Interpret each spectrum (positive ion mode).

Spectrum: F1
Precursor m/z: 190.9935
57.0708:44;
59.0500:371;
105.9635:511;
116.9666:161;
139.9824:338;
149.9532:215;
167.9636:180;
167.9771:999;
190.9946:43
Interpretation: Likely inorganic or metal-containing ion. Observed at 1218 s.

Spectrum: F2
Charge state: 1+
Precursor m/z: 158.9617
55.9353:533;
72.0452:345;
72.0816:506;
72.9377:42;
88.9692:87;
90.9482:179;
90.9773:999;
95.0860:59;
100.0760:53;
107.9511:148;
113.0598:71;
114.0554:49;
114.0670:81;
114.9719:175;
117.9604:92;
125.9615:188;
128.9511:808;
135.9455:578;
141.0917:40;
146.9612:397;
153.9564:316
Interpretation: Likely inorganic or metal-containing ion. Observed at 1219 s.

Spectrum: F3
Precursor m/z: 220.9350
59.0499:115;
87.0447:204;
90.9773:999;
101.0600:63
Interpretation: Not annotated. Observed at 1220 s.

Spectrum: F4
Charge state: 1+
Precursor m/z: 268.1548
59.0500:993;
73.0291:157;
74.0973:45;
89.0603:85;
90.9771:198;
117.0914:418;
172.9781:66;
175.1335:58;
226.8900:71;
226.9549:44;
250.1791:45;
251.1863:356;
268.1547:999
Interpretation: Best ion formula, uncertain: C14H22NO4+. Another ion of the same compound would help confirm this. Observed at 1222 s.
Peak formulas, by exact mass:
59.0500 C3H7O+
73.0291 C3H5O2+
74.0973 C4H12N+
117.0914 C6H13O2+
175.1335 C9H19O3+ (loss of C5H3NO)
268.1547 C14H22NO4+ precursor

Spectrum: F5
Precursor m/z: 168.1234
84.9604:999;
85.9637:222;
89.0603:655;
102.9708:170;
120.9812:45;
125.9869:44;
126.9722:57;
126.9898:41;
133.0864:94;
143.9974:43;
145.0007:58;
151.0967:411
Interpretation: C6H18NO4+; most likely C6H14O4 as [M+NH4]+. No structure assigned. Some main peaks are unassigned, so the spectrum may be mixed. Observed at 1223 s.

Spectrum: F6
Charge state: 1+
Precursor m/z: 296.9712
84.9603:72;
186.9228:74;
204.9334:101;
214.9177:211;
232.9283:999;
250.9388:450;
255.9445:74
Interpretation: Likely inorganic or metal-containing ion. Observed at 1225 s.

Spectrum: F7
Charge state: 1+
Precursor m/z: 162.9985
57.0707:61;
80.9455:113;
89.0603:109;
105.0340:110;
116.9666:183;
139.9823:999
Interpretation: Likely inorganic or metal-containing ion. Observed at 1225 s.

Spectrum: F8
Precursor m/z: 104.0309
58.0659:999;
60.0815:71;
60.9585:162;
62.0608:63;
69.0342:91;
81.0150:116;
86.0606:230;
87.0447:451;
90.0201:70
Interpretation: Not annotated. Observed at 1227 s.

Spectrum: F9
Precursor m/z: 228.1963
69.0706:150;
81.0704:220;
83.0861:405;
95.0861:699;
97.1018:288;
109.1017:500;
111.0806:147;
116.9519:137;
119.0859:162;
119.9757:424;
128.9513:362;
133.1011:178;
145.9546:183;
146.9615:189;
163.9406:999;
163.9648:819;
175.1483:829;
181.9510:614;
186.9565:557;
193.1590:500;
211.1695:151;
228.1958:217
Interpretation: Ion formula C13H26NO2+; adduct and structure open. This scan alone may not settle the call. Observed at 1227 s.

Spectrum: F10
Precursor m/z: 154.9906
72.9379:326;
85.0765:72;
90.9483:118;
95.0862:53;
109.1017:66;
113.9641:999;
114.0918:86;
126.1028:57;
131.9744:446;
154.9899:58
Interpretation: Likely inorganic or metal-containing ion. Observed at 1230 s.

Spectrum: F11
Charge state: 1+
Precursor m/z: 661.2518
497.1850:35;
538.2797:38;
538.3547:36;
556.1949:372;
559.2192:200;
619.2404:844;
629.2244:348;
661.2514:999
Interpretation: Mass differences fit CH4O to 629.2244, C2H2O to 619.2404. Candidate ion formulas, none certain: C34H37N4O10+ (67% of fragment height). Observed at 1231 s.

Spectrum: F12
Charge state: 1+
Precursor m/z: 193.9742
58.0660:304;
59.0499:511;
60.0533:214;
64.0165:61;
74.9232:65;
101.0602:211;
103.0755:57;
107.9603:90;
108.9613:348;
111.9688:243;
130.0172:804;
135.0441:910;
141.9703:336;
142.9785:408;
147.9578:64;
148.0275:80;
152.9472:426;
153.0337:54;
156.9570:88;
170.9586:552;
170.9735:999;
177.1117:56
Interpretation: Unassigned. Observed at 1233 s.

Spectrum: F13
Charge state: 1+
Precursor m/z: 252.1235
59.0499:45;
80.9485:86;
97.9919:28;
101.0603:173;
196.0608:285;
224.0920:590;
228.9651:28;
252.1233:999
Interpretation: Tentatively CCOC(=O)c1cc(C(=O)OCC)c(C)nc1C (C13H17NO4, [M+H]+). Observed at 1233 s.
Peak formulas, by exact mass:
59.0499 C3H7O+
101.0603 C5H9O2+
196.0608 C9H10NO4+ (loss of C4H8)
224.0920 C11H14NO4+ (loss of C2H4)
252.1233 C13H18NO4+ precursor
Ranked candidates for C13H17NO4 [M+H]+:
CCOC(=O)c1cc(C(=O)OCC)c(C)nc1C: 0.67
not listed: 0.33

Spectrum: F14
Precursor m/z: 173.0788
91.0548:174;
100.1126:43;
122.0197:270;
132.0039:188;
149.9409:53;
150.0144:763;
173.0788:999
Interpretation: Ion formula C6H14NaO4+; adduct and structure open. Another ion of the same compound would help confirm this. Some main peaks are unassigned, so the spectrum may be mixed. Observed at 1238 s.

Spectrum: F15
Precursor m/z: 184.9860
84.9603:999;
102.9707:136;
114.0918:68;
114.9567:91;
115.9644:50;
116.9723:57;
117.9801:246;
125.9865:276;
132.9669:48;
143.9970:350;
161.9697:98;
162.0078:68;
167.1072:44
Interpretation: Likely inorganic or metal-containing ion. Observed at 1238 s.

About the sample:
Species: Piper sarmentosum
Instrument: Q Exactive
This injection: material: stem
Title: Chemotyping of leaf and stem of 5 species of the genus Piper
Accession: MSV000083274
